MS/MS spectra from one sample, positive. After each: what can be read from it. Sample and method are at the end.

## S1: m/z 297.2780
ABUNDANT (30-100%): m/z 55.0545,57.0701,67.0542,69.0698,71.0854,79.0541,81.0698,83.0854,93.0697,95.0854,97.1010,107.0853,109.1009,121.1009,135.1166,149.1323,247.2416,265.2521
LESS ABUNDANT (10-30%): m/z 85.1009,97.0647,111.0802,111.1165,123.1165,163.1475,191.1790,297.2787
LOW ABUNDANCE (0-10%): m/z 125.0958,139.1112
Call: Losses from the precursor: CH4O to 265.2521. Fragment formulas: 247.2416 C18H31+, 81.0698 C6H9+, 69.0698 C5H9+, 55.0545 C4H7+. Tentatively the lipid FA 18:1 methyl ester (C19H36O2, [M+H]+). (p = 0.65). Retention time: 309 s.

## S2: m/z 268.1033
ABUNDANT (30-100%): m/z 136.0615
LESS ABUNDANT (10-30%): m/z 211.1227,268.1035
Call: Losses from the precursor: C5H8O4 to 136.0615. Likely formula C10H13N5O4 ([M+H]+, ion C10H14N5O4+). (p = 0.72). Retention time: 308 s.
Ranked candidates for C10H13N5O4 [M+H]+: 2-(hydroxymethyl)-5-(2-imino-1H-purin-9-yl)oxolane-3,4-diol, N=c1nc2c(c[nH]1)ncn2C1OC(CO)C(O)C1O, p=22%; Adenosine, Nc1ncnc2c1ncn2C1OC(CO)C(O)C1O, p=9%; 2-(6-aminopurin-9-yl)-5-methoxyoxolane-3,4-diol, COC1OC(n2cnc3c(N)ncnc32)C(O)C1O, p=6%; other, p=63%

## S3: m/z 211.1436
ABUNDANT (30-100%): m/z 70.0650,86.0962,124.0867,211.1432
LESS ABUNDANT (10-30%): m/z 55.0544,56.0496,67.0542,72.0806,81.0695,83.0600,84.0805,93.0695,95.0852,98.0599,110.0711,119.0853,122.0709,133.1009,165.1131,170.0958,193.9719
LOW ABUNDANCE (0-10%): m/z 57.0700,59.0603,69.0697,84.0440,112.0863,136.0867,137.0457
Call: Assigned ions: 98.0599 C5H8NO+, 95.0852 C7H11+, 86.0962 C5H12N+, 70.0650 C4H8N+, 56.0496 C3H6N+, 55.0544 C4H7+. Best ion formula, uncertain: C11H19N2O2+. (p = 0.62). Retention time: 309 s.

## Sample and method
Organism: Mus musculus
Mass spectrometer: Q Exactive
Stomach position: left
Method: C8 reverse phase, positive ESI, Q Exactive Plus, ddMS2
Material: stomach tissue
Health: uninfected
Time: 89 days
Data set: Mice GIMap Stomach Positive
